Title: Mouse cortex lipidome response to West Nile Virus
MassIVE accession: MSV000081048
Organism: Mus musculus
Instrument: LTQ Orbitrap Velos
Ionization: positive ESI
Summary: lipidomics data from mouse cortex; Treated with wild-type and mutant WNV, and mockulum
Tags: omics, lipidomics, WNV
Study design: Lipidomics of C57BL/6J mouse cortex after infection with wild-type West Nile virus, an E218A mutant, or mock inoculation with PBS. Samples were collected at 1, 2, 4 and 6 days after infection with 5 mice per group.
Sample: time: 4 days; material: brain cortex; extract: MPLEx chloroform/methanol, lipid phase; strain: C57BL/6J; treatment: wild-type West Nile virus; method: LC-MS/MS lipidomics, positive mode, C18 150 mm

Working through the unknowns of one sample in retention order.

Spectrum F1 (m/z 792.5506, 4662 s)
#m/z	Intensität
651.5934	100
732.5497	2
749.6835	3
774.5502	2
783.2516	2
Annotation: Ion formula C45H79NO8P+; adduct and structure open. A better scan would help confirm this.

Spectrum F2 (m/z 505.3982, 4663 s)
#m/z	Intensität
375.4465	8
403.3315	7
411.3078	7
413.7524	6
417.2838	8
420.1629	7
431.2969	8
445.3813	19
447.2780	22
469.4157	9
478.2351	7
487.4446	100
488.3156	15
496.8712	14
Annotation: Tentative composition C30H53N2O4+. A better scan would help confirm this.

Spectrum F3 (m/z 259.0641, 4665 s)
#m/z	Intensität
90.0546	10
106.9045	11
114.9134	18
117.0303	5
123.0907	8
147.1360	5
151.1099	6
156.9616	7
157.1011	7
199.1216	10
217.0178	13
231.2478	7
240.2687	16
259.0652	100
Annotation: Mass differences fit C3H6 to 217.0178. No formula scored well. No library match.
